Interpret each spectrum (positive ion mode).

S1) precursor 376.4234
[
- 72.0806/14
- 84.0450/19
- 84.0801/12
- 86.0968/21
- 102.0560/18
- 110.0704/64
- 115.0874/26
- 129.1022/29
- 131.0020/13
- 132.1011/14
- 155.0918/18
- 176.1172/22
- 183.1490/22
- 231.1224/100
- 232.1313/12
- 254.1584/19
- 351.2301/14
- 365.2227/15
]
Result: By mass alone: 155.0918 C6H11N4O+, 129.1022 C6H13N2O+, 86.0968 C5H12N+, 84.0801 C5H10N+, 72.0806 C4H10N+. No formula scored well. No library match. It comes off at 6.0 min.

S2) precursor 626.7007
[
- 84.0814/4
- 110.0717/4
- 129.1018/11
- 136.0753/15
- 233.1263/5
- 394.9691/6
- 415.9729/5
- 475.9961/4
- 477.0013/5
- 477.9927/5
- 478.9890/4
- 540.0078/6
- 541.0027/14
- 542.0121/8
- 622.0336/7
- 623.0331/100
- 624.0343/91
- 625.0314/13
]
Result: By mass alone: 136.0753 C8H10NO+, 129.1018 C6H13N2O+. No formula scored well. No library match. It comes off at 6.2 min.

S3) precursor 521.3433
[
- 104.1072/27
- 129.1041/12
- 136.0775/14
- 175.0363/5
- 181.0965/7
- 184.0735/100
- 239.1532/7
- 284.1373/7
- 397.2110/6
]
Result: Probably LPC 18:2, C26H50NO7P, as [M+H]+. What was isolated is the M+1 isotope of that ion. Confidence 0.82. It comes off at 6.9 min.

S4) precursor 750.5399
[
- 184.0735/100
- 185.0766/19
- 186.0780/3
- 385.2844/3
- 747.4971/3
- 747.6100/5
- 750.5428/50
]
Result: Tentative composition C43H77NO7P+. Likely class: Glycerophospholipids. Confidence 0.82. It comes off at 9.2 min.
Peak formulas, by exact mass: 750.5428 = C43H77NO7P+ (precursor); 184.0735 = C5H15NO4P+

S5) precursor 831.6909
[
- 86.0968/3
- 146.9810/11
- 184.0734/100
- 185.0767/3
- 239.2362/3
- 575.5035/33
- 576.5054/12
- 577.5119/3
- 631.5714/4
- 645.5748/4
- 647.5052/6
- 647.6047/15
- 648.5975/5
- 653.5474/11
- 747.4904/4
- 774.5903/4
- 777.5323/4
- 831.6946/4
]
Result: A weak lead: SM 42:1;O3, C47H95N2O7P, [M+H]+. A better scan would help confirm this. Confidence 0.65. It comes off at 9.4 min.
Peak formulas, by exact mass: 647.6047 = C41H79N2O3+ (C6H17O4P lost); 184.0734 = C5H15NO4P+

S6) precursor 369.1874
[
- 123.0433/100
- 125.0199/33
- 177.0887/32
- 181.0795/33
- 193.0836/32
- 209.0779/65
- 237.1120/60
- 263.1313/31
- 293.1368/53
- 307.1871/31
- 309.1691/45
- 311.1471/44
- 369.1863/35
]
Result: Tentative composition C17H30NaO7+. Another ion of the same compound would help confirm this. Confidence 0.62. It comes off at 12.3 min.
Peak formulas, by exact mass: 369.1863 = C17H30NaO7+ (precursor); 309.1691 = C17H25O5+ (H5NaO2 lost); 307.1871 = C16H28NaO4+ (CH2O3 lost); 209.0779 = C9H14NaO4+ (C8H16O3 lost); 193.0836 = C9H14NaO3+ (C8H16O4 lost); 177.0887 = C9H14NaO2+ (C8H16O5 lost); 125.0199 = C4H6NaO3+; 123.0433 = C7H7O2+

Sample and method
Source given for the study: food metagenome
MS platform: maXis
Extract: ethanol
Method: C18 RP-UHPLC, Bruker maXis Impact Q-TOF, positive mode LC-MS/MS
Material: food and beverage
Dataset: Global Foodomics dataset 3500
Repository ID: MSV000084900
